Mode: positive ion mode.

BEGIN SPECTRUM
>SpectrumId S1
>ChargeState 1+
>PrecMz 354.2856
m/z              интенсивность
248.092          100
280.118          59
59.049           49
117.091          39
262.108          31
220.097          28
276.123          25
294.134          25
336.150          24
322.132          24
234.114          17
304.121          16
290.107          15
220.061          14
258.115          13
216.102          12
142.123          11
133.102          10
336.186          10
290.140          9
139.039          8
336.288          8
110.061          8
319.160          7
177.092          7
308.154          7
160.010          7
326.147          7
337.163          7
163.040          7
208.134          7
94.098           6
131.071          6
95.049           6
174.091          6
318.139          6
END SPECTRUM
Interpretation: Likely formula C17H36O6 ([M+NH4]+, ion C17H40NO6+). Some main peaks are unassigned, so the spectrum may be mixed. RT = 501 s

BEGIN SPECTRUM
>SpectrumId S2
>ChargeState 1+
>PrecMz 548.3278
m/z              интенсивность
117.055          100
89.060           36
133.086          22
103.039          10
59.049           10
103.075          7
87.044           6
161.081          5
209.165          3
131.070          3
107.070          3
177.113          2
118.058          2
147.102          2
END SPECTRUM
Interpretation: Likely COC(=O)COCCOCCOCCOCCOCCOCCOCCOCCOCCOCCO (C23H46O13, [M+NH4]+). Class: Carboxylic acids and derivatives. Estimated probability 0.72. RT = 466 s.
Candidates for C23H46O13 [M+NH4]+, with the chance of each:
COC(=O)COCCOCCOCCOCCOCCOCCOCCOCCOCCOCCO: 72%
O=C(O)CCOCCOCCOCCOCCOCCOCCOCCOCCOCCOCCO: 4%
something else: 24%
Assigned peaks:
59.049: C3H7O+
87.044: C4H7O2+
89.060: C4H9O2+
103.039: C4H7O3+
103.075: C5H11O2+
117.055: C5H9O3+
133.086: C6H13O3+
161.081: C7H13O4+

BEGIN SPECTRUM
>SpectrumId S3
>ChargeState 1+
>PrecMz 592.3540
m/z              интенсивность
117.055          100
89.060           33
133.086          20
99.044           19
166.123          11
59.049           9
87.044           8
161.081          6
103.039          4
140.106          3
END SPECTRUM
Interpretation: Likely COC(=O)COCCOCCOCCOCCOCCOCCOCCOCCOCCOCCOCCO (C25H50O14, [M+NH4]+). Class: Carboxylic acids and derivatives. Estimated probability 0.72. RT = 445 s.
Candidates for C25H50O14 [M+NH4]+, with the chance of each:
COC(=O)COCCOCCOCCOCCOCCOCCOCCOCCOCCOCCOCCO: 72%
something else: 28%
Assigned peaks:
59.049: C3H7O+
87.044: C4H7O2+
89.060: C4H9O2+
99.044: C5H7O2+
117.055: C5H9O3+
133.086: C6H13O3+
161.081: C7H13O4+
166.123: C10H16NO+

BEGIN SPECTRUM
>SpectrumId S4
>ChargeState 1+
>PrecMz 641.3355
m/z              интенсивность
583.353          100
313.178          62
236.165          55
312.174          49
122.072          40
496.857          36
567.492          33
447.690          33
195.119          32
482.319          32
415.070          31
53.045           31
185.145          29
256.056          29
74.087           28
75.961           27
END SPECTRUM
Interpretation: Ion formula C27H54NaO15+; adduct and structure open. Another ion of the same compound would help confirm this. RT = 504 s

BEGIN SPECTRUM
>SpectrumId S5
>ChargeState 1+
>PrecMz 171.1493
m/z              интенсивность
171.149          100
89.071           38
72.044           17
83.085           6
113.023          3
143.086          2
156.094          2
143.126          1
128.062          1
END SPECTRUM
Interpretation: Likely formula C9H18N2O ([M+H]+, ion C9H19N2O+). Estimated probability 0.88. RT = 467 s.
Candidates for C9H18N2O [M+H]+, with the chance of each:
3-Cyclohexyl-1,1-dimethylurea, CN(C)C(=O)NC1CCCCC1: 27%
something else: 73%
Assigned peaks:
72.044: C3H6NO+
83.085: C6H11+
89.071: C3H9N2O+
171.149: C9H19N2O+ precursor

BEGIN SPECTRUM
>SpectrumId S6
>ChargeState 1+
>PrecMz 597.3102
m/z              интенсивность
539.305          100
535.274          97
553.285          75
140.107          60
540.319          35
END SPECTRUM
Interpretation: Tentatively COC(=O)COCCOCCOCCOCCOCCOCCOCCOCCOCCOCCOCCO (C25H50O14, [M+Na]+). Class: Carboxylic acids and derivatives. Another ion of the same compound would help confirm this. Estimated probability 0.69. RT = 485 s

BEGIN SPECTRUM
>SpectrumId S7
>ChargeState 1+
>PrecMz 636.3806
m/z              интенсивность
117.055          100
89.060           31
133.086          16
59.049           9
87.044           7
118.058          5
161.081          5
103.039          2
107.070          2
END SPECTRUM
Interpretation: Likely COC(=O)COCCOCCOCCOCCOCCOCCOCCOCCOCCOCCOCCOCCO (C27H54O15, [M+NH4]+). Class: Carboxylic acids and derivatives. Estimated probability 0.74. RT = 503 s.
Candidates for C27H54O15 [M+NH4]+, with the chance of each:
COC(=O)COCCOCCOCCOCCOCCOCCOCCOCCOCCOCCOCCOCCO: 74%
O=C(O)CCOCCOCCOCCOCCOCCOCCOCCOCCOCCOCCOCCOCCO: 6%
something else: 20%
Assigned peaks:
59.049: C3H7O+
87.044: C4H7O2+
89.060: C4H9O2+
117.055: C5H9O3+
133.086: C6H13O3+
161.081: C7H13O4+

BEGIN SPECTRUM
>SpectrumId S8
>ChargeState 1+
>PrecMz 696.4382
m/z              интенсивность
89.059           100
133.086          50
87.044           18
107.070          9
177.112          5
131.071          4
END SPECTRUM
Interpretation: Likely HO-PEG15-OH, OCCOCCOCCOCCOCCOCCOCCOCCOCCOCCOCCOCCOCCOCCOCCO (C30H62O16, [M+NH4]+). Class: Organooxygen compounds. Estimated probability 0.89. RT = 468 s.
Candidates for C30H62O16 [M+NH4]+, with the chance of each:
HO-PEG15-OH, OCCOCCOCCOCCOCCOCCOCCOCCOCCOCCOCCOCCOCCOCCOCCO: 89%
something else: 11%
Assigned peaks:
87.044: C4H7O2+
89.059: C4H9O2+
107.070: C4H11O3+
131.071: C6H11O3+
133.086: C6H13O3+
177.112: C8H17O4+

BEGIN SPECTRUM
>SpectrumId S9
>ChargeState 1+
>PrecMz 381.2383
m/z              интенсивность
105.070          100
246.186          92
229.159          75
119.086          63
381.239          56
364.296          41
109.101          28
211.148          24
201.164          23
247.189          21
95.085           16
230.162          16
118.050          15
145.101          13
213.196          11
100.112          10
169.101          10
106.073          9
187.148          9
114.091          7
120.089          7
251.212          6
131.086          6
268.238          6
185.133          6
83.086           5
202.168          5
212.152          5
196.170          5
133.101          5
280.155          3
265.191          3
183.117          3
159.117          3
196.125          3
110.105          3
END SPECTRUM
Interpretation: Fragments with one fitting formula: 169.101 C13H13+, 145.101 C11H13+, 131.086 C10H11+, 119.086 C9H11+, 118.050 C4H8NO3+, 114.091 C6H12NO+, 109.101 C8H13+, 105.070 C8H9+, 100.112 C6H14N+, 95.085 C7H11+, 83.086 C6H11+. Ranked ion formulas (unconfirmed): C20H33N2O5+, score 0.31. RT = 494 s

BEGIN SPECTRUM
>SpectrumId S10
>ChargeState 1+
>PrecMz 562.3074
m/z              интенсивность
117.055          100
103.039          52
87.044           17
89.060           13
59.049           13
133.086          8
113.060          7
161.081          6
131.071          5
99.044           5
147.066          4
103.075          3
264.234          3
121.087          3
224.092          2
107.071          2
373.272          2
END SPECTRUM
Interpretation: Tentatively COC(=O)COCCOCCOCCOCCOCCOCCOCCOCCOCCOCC(=O)O (C23H44O14, [M+NH4]+). Class: Carboxylic acids and derivatives. Estimated probability 0.63. RT = 478 s.
Candidates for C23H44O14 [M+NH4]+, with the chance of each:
COC(=O)COCCOCCOCCOCCOCCOCCOCCOCCOCCOCC(=O)O: 63%
something else: 37%
Assigned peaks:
59.049: C3H7O+
87.044: C4H7O2+
89.060: C4H9O2+
99.044: C5H7O2+
103.039: C4H7O3+
113.060: C6H9O2+
117.055: C5H9O3+
131.071: C6H11O3+
133.086: C6H13O3+
147.066: C6H11O4+
161.081: C7H13O4+

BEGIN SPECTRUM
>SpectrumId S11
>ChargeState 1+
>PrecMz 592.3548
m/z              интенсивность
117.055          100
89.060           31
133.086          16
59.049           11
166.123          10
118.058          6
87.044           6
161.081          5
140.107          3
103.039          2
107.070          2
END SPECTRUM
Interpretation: Likely COC(=O)COCCOCCOCCOCCOCCOCCOCCOCCOCCOCCOCCO (C25H50O14, [M+NH4]+). Class: Carboxylic acids and derivatives. Estimated probability 0.72. RT = 484 s.
Candidates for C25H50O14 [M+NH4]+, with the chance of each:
COC(=O)COCCOCCOCCOCCOCCOCCOCCOCCOCCOCCOCCO: 72%
something else: 28%
Assigned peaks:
59.049: C3H7O+
87.044: C4H7O2+
89.060: C4H9O2+
117.055: C5H9O3+
133.086: C6H13O3+
161.081: C7H13O4+
166.123: C10H16NO+

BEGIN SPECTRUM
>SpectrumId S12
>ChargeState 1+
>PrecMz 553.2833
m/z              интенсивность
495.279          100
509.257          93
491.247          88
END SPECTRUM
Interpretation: Tentatively COC(=O)COCCOCCOCCOCCOCCOCCOCCOCCOCCOCCO (C23H46O13, [M+Na]+). Class: Carboxylic acids and derivatives. Another ion of the same compound would help confirm this. Estimated probability 0.69. RT = 464 s.
Assigned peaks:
491.247: C21H40NaO11+
509.257: C21H42NaO12+

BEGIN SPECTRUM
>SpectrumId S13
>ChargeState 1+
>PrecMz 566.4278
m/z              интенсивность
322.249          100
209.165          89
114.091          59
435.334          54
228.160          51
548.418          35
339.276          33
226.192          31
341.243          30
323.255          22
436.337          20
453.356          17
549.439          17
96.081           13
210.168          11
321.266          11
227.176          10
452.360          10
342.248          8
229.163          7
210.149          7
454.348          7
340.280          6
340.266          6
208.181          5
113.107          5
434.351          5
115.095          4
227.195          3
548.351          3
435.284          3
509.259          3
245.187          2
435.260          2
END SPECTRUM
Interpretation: Best ion formula, uncertain: C30H56N5O5+. Estimated probability 0.64. RT = 443 s.
Candidates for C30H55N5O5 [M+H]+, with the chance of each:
O=C1CCCCCNC(=O)CCCCCNC(=O)CCCCCNC(=O)CCCCCNC(=O)CCCCCN1: 11%
N#CCCCCCNC(=O)CCCCCNC(=O)CCCCCNC(=O)CCCCCNC(=O)CCCCCO (in silico): 7%
something else: 82%
Assigned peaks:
96.081: C6H10N+
113.107: C6H13N2+
114.091: C6H12NO+
208.181: C12H22N3+
209.165: C12H21N2O+
210.149: C12H20NO2+
226.192: C12H24N3O+
227.176: C12H23N2O2+
228.160: C12H22NO3+
321.266: C18H33N4O+
322.249: C18H32N3O2+
339.276: C18H35N4O2+
341.243: C18H33N2O4+
435.334: C24H43N4O3+
452.360: C24H46N5O3+
548.418: C30H54N5O4+

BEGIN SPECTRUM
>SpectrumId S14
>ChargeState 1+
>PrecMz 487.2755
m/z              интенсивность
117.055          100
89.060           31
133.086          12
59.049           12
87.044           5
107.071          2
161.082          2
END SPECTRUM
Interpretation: Tentatively COC(=O)COCCOCCOCCOCCOCCOCCOCCOCCOCCO (C21H42O12, [M+H]+). Class: Carboxylic acids and derivatives. Estimated probability 0.63. RT = 442 s.
Candidates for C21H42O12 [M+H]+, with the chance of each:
COC(=O)COCCOCCOCCOCCOCCOCCOCCOCCOCCO: 63%
O=C(O)CCOCCOCCOCCOCCOCCOCCOCCOCCOCCO: 7%
something else: 30%
Assigned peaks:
59.049: C3H7O+
87.044: C4H7O2+
89.060: C4H9O2+
117.055: C5H9O3+
133.086: C6H13O3+

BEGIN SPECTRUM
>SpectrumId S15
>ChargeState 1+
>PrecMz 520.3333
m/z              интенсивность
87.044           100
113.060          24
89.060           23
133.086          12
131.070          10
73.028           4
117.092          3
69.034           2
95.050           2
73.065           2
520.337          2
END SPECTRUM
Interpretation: Likely undecaethylene glycol, OCCOCCOCCOCCOCCOCCOCCOCCOCCOCCOCCO (C22H46O12, [M+NH4]+). Class: Organooxygen compounds. Estimated probability 0.71. RT = 462 s.
Candidates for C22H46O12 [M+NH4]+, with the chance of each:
undecaethylene glycol, OCCOCCOCCOCCOCCOCCOCCOCCOCCOCCOCCO: 71%
something else: 29%
Assigned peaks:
87.044: C4H7O2+
89.060: C4H9O2+
113.060: C6H9O2+
131.070: C6H11O3+
133.086: C6H13O3+
520.337: C22H50NO12+ precursor

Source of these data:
Source given for the study: environmental samples
Mass spectrometer: Q Exactive
Study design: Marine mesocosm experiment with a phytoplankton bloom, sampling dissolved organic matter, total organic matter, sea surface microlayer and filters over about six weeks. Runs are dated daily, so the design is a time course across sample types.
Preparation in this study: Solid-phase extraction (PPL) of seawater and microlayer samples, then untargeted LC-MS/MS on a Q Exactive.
Setting: seaspray mesocosm
Extract: solid-phase extraction (PPL)
Material: total organic matter
Title: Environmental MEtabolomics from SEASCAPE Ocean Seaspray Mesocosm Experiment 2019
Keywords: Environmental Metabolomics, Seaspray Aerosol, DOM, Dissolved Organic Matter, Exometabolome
